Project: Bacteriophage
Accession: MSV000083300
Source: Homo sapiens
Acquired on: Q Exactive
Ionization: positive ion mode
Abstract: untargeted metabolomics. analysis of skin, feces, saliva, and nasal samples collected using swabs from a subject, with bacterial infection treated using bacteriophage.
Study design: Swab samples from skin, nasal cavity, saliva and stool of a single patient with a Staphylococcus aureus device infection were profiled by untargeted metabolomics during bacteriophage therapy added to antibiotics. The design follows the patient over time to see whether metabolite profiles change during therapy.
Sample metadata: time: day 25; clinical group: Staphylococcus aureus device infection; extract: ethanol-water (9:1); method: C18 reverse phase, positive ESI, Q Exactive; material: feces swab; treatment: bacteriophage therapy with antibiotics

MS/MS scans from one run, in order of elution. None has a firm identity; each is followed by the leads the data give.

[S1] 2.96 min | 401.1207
73.0288(12.7) <C3H5O2+>,80.0546(14.1),87.0441(8.1) <C4H7O2+>,89.0599(72.9) <C4H9O2+>,102.0674(16.5),107.0493(22.1) <C7H7O+>,133.0861(42.7) <C6H13O3+>,155.0985(7.7),159.0806(14.1) <C11H11O+>,167.0704(100.0) <C9H11O3+>,177.1120(12.2) <C8H17O4+>,187.0754(11.3) <C12H11O2+>,205.0863(11.6) <C12H13O3+>,217.0860(57.2) <C13H13O3+>,219.1013(8.1) <C13H15O3+>,247.0965(23.9) <C14H15O4+>,263.1067(10.7) <C18H15O2+>,279.1030(7.3),291.1010(15.4),315.0874(28.3) <C17H15O6+ (C2H7NaO2 lost)>,323.1287(20.2),330.1098(69.0) <C18H18O6+•>,331.1174(9.1) <C18H19O6+ (CH3NaO2 lost)>,343.1177(15.8) <C19H19O6+ (H3NaO2 lost)>,351.1227(20.8),368.1241(9.8),383.1494(44.4),401.1189(91.8) <precursor>
Interpretation: Tentative composition C19H22NaO8+. (p = 0.61)

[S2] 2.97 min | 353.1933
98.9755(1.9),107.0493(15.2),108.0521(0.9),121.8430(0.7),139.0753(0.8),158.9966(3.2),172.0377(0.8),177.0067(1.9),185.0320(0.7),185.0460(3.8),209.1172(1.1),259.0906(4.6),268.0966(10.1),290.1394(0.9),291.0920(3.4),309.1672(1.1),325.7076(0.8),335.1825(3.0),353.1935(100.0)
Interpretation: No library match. No formula scored well. Precursor loses H2O to 335.1825. Fragments with one fitting formula: 107.0493 C7H7O+.

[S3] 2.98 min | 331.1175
123.0441(100.0) <C7H7O2+>,131.0491(4.4) <C9H7O+>,137.0598(4.1) <C8H9O2+>,149.0599(18.7) <C9H9O2+>,151.0756(3.8),163.0756(4.0),191.0703(5.7) <C11H11O3+>,209.0809(12.2) <C11H13O4+>,249.0911(4.5) <C17H13O2+ (CH6O4 lost)>,277.0861(7.5) <C18H13O3+ (3 H2O lost)>,295.0965(6.1) <C18H15O4+ (2 H2O lost)>,313.1071(6.0) <C18H17O5+ (H2O lost)>,331.1158(28.2) <precursor>
Interpretation: [M+H]+ of C18H18O6; best candidate, uncertain: 3,4-bis[(3,4-dihydroxyphenyl)methyl]oxolan-2-one, O=C1OCC(Cc2ccc(O)c(O)c2)C1Cc1ccc(O)c(O)c1. Class: Furanoid lignans. (p = 0.54).
Structure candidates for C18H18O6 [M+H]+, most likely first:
54% 3,4-bis[(3,4-dihydroxyphenyl)methyl]oxolan-2-one, O=C1OCC(Cc2ccc(O)c(O)c2)C1Cc1ccc(O)c(O)c1
6% 4,4-bis[(3,4-dihydroxyphenyl)methyl]oxolan-2-one, O=C1CC(Cc2ccc(O)c(O)c2)(Cc2ccc(O)c(O)c2)CO1
40% other

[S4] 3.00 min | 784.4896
73.0651(3.1),87.0442(22.0) <C4H7O2+>,89.0598(100.0) <C4H9O2+ (piece *CCOCCO)>,131.0704(5.1) <C6H11O3+>,133.0860(57.9) <C6H13O3+ (piece *CCOCCOCCO)>,177.1122(14.4) <C8H17O4+ (piece *CCOCCOCCOCCO)>
Interpretation: [M+NH4]+ of C34H70O18, probably HO-PEG17-OH, OCCOCCOCCOCCOCCOCCOCCOCCOCCOCCOCCOCCOCCOCCOCCOCCOCCO. Class: Organooxygen compounds. (p = 0.87).
Structure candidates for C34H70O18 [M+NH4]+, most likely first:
87% HO-PEG17-OH, OCCOCCOCCOCCOCCOCCOCCOCCOCCOCCOCCOCCOCCOCCOCCOCCOCCO
13% other

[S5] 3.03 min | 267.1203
69.0339(2.2) <C4H5O+>,71.0495(2.5) <C4H7O+>,81.0700(2.2) <C6H9+>,85.0650(2.8) <C5H9O+>,93.0699(2.4) <C7H9+>,95.0495(2.1) <C6H7O+>,97.0650(2.9) <C6H9O+>,99.0441(3.4) <C5H7O2+>,105.0337(5.4) <C7H5O+>,109.0648(2.4) <C7H9O+>,111.0806(3.3) <C7H11O+>,119.0854(2.1) <C9H11+>,121.1016(2.3) <C9H13+>,123.0804(2.9) <C8H11O+>,127.1120(2.3) <C8H15O+>,135.0805(2.2) <C9H11O+>,155.1064(2.2) <C9H15O2+>,163.0276(3.1),163.1114(3.1) <C11H15O+>,169.1224(2.5) <C10H17O2+ (C2H3NaO3 lost)>,181.0863(2.1) <C10H13O3+ (C2H7NaO2 lost)>,181.1221(14.6) <C11H17O2+ (CH3NaO3 lost)>,197.0126(6.6),209.1173(2.1) <C12H17O3+ (H3NaO2 lost)>,215.0226(3.2),249.1463(6.9),249.1853(2.9),267.1205(100.0) <precursor>
Interpretation: Ion C12H20NaO5+, likely [M+Na]+ of C12H20O5; structure open. A better scan would help confirm this. (p = 0.81)

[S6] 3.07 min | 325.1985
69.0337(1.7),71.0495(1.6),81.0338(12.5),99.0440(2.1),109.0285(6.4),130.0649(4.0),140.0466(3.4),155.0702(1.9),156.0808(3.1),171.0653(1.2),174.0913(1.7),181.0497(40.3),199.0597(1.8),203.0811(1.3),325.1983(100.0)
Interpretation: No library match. No formula scored well. Fragments with one fitting formula: 156.0808 C11H10N+, 130.0649 C9H8N+, 109.0285 C6H5O2+, 99.0440 C5H7O2+, 81.0338 C5H5O+.

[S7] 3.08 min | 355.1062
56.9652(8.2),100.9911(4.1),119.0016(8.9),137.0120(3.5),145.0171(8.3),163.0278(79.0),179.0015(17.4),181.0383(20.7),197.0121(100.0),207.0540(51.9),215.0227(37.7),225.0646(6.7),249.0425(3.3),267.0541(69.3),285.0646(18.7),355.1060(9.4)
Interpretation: Likely metal adduct ion. (p = 0.88)

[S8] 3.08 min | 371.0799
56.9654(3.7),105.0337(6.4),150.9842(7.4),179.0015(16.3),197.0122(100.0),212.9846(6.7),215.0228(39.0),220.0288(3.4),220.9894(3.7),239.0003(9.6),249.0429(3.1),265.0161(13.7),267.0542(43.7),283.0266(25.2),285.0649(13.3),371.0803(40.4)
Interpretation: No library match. Ranked ion formulas (unconfirmed): C16H19O8S+ (85% of fragment height). Assuming C16H19O8S+: main product ions: 283.0266 C12H11O6S+, 267.0542 C9H15O7S+, 265.0161 C12H9O5S+, 239.0003 C10H7O5S+, 215.0228 C5H11O7S+, 212.9846 C8H5O5S+, 197.0122 C5H9O6S+, 179.0015 C5H7O5S+, 105.0337 C7H5O+.

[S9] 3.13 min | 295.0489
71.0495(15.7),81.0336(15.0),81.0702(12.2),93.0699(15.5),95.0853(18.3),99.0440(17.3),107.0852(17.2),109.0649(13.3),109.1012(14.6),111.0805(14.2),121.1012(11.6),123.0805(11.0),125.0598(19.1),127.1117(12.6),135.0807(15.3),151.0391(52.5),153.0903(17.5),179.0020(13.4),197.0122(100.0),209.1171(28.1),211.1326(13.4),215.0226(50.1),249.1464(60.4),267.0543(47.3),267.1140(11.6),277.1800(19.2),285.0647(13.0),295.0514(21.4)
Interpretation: Likely metal adduct ion. A better scan would help confirm this. (p = 0.82)

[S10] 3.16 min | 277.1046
67.0547(4.4) <C5H7+>,69.0703(3.3) <C5H9+>,81.0701(5.0) <C6H9+>,93.0699(4.5) <C7H9+>,95.0857(5.1) <C7H11+>,97.0650(5.8) <C6H9O+>,105.0701(4.8) <C8H9+>,107.0856(5.8) <C8H11+>,109.0647(4.5) <C7H9O+>,109.1013(24.9) <C8H13+>,111.0807(3.6) <C7H11O+>,119.0855(4.1) <C9H11+>,121.1011(2.6) <C9H13+>,125.0598(36.9) <C7H9O2+>,133.1014(7.5) <C10H13+>,135.1170(3.2) <C10H15+>,137.0962(9.6) <C9H13O+>,139.0753(4.2) <C8H11O2+>,145.1014(3.5) <C11H13+>,147.1170(8.3) <C11H15+>,149.0965(4.4) <C10H13O+>,149.1328(2.8) <C11H17+>,157.1013(2.9) <C12H13+>,159.1172(4.0) <C12H15+>,175.1118(3.2) <C12H15O+>,199.1484(2.9),259.1696(7.0),277.1052(100.0) <precursor>
Interpretation: Ion C13H18NaO5+, likely [M+Na]+ of C13H18O5; structure open. (p = 0.80)

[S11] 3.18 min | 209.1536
55.0184(17.2) <C3H3O+>,71.0495(53.0) <C4H7O+>,85.0649(19.5) <C5H9O+>,93.0699(37.1) <C7H9+>,95.0855(21.1) <C7H11+>,99.0441(55.0) <C5H7O2+>,99.0804(22.2) <C6H11O+>,105.0700(17.9) <C8H9+>,106.0415(21.3) <C7H6O+•>,107.0856(33.5) <C8H11+>,109.0647(18.6) <C7H9O+>,109.1013(19.6) <C8H13+>,111.0804(17.9) <C7H11O+ (C6H10O lost)>,121.0649(33.2) <C8H9O+ (C5H12O lost)>,121.1012(27.7) <C9H13+ (C4H8O2 lost)>,123.0805(69.9) <C8H11O+ (C5H10O lost)>,125.0598(20.2) <C7H9O2+ (C6H12 lost)>,133.1012(53.9) <C10H13+ (C3H8O2 lost)>,135.0804(19.1) <C9H11O+ (C4H10O lost)>,149.0598(55.2),149.0962(21.6) <C10H13O+ (C3H8O lost)>,149.1324(23.2) <C11H17+ (C2H4O2 lost)>,151.1118(100.0) <C10H15O+ (C3H6O lost)>,153.0911(26.4) <C9H13O2+ (C4H8 lost)>,173.1326(33.0) <C13H17+ (2 H2O lost)>,177.0546(29.0),191.1430(34.9) <C13H19O+ (H2O lost)>,209.1536(75.7) <precursor>
Interpretation: Ion C13H21O2+, likely [M+H]+ of C13H20O2; structure open. (p = 0.77).
Structure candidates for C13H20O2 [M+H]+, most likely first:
15% CC(=O)C=CC12OC1(C)CCCC2(C)C
9% 3,5,5-trimethyl-4-(3-oxobutyl)cyclohex-2-en-1-one, CC(=O)CCC1C(C)=CC(=O)CC1(C)C
76% other

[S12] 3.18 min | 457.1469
82.0649(3.6),83.0486(4.2) <C5H7O+>,87.0442(5.8) <C4H7O2+>,89.0597(13.6) <C4H9O2+>,113.0964(5.8) <C7H13O+>,133.0859(4.6) <C6H13O3+>,141.0997(3.3),161.0598(4.0) <C10H9O2+>,217.0478(5.2) <C10H10NaO4+>,230.0557(29.3) <C11H11NaO4+•>,231.0630(5.0) <C11H12NaO4+>,232.0709(89.8) <C11H13NaO4+•>,233.0788(5.3) <C11H14NaO4+>,388.0658(3.9),457.1465(100.0) <precursor>
Interpretation: Ion C22H26NaO9+, likely [M+Na]+ of C22H26O9; structure open. (p = 0.88).
Structure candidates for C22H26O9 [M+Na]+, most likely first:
12% COc1cc(C(=O)C(CO)Oc2c(OC)cc(C=CCO)cc2OC)cc(OC)c1O (in silico)
5% COc1cc(C(O)C(CO)Oc2c(OC)cc(C=CCO)cc2OC)cc2c1OCO2 (in silico)
83% other

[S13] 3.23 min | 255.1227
69.0339(3.9),95.0856(6.6) <C7H11+>,105.0336(18.6) <C7H5O+>,107.0857(3.1),123.0805(9.7) <C8H11O+>,141.0910(23.7) <C8H13O2+>,145.1016(4.2) <C11H13+>,149.0599(100.0) <C9H9O2+>,151.0752(9.8) <C9H11O2+>,169.0860(83.3) <C9H13O3+ (C4H6O2 lost)>,209.1532(11.6)
Interpretation: Ion C13H19O5+, likely [M+H]+ of C13H18O5; structure open. (p = 0.85)

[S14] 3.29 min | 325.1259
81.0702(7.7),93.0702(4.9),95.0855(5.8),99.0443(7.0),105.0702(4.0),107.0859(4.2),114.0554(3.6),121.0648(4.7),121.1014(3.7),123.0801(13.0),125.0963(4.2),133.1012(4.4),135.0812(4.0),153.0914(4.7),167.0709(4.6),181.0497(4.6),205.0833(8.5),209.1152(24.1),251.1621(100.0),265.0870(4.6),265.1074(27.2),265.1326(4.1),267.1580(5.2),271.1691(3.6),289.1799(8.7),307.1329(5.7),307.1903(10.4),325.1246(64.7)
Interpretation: Tentative composition C14H22NaO7+. A better scan would help confirm this.

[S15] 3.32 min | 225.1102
71.0496(12.4) <C4H7O+>,81.0702(10.7) <C6H9+>,85.0287(12.0) <C4H5O2+>,93.0701(14.5) <C7H9+>,95.0492(10.2) <C6H7O+>,95.0855(15.9) <C7H11+>,97.0649(11.5) <C6H9O+>,99.0442(14.0) <C5H7O2+>,105.0335(9.8) <C7H5O+>,107.0855(10.2) <C8H11+>,109.0648(12.7) <C7H9O+>,111.0806(12.1) <C7H11O+>,119.0855(13.3) <C9H11+>,123.0804(13.5) <C8H11O+>,123.1170(37.0) <C9H15+>,133.1012(14.8) <C10H13+ (H5NaO4 lost)>,137.0961(14.9) <C9H13O+ (CH5NaO3 lost)>,139.1117(11.7) <C9H15O+ (CH3NaO3 lost)>,147.1168(10.8),149.0964(13.5) <C10H13O+ (H5NaO3 lost)>,151.1122(8.5) <C10H15O+ (H3NaO3 lost)>,167.0700(9.2),179.1071(11.7),189.1274(12.0),207.1012(9.9),207.1382(51.5),207.1862(16.5),225.1105(100.0) <precursor>
Interpretation: Ion C10H18NaO4+, likely [M+Na]+ of C10H18O4; structure open. (p = 0.71).
Structure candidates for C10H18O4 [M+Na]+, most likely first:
11% Sebacic acid, O=C(O)CCCCCCCCC(=O)O
89% other

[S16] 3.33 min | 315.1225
105.0701(5.3) <C8H9+>,107.0492(14.9) <C7H7O+>,121.0647(5.1) <C8H9O+>,123.0441(100.0) <C7H7O2+>,133.0649(9.2) <C9H9O+>,147.0804(3.4),149.0599(71.2) <C9H9O2+>,159.0807(6.7) <C11H11O+>,161.0600(6.2) <C10H9O2+>,175.0758(5.4) <C11H11O2+>,187.0755(5.7) <C12H11O2+>,193.0863(3.4),261.0914(4.8) <C18H13O2+ (3 H2O lost)>,279.1020(8.9) <C18H15O3+ (2 H2O lost)>,297.1124(16.7) <C18H17O4+ (H2O lost)>,297.1960(4.3)
Interpretation: Ion C18H19O5+, likely [M+H]+ of C18H18O5; structure open. Class: Furanoid lignans. (p = 0.95).
Structure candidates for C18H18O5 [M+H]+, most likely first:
23% 4-Hydroxyenterolactone, O=C1OCC(Cc2cccc(O)c2)C1Cc1ccc(O)c(O)c1
20% 4'-Hydroxyenterolactone, O=C1OCC(Cc2ccc(O)c(O)c2)C1Cc1cccc(O)c1
6% 5-Hydroxyenterolactone, O=C1OCC(Cc2cccc(O)c2)C1Cc1cc(O)cc(O)c1
5% 2'-Hydroxyenterolactone, O=C1OCC(Cc2cccc(O)c2O)C1Cc1cccc(O)c1
46% other

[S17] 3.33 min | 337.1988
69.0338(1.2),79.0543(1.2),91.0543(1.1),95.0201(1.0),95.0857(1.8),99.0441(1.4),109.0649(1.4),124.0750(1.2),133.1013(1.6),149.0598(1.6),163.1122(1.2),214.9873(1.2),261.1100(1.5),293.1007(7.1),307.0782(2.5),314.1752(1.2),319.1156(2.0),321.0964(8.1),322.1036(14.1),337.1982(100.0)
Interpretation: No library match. No formula scored well. Fragments with one fitting formula: 133.1013 C10H13+, 109.0649 C7H9O+, 99.0441 C5H7O2+, 95.0857 C7H11+, 91.0543 C7H7+, 79.0543 C6H7+, 69.0338 C4H5O+.

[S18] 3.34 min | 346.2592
60.0449(100.0),139.1117(3.7),142.1228(9.3),160.1334(8.6) <C8H18NO2+>,173.1174(11.5) <C9H17O3+>,196.1333(6.9),211.1333(8.9),214.1437(3.6),232.1542(5.7) <C11H22NO4+>,346.2597(18.8) <precursor>
Interpretation: Tentative composition C18H36NO5+. A better scan would help confirm this. (p = 0.77)

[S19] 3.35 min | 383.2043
59.0497(7.0) <C3H7O+>,80.0236(14.2),101.0600(7.3) <C5H9O2+>,123.0418(100.0) <C5H8NaO2+>,139.0754(3.4),167.0682(15.1) <C7H12NaO3+>,225.1104(4.3) <C10H18NaO4+>,251.1256(6.7) <C12H20NaO4+>,383.2054(55.6) <precursor>
Interpretation: Tentative composition C18H32NaO7+. A better scan would help confirm this. (p = 0.74).
Structure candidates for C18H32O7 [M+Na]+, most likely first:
35% Tributyl citrate, CCCCOC(=O)CC(O)(CC(=O)OCCCC)C(=O)OCCCC
65% other
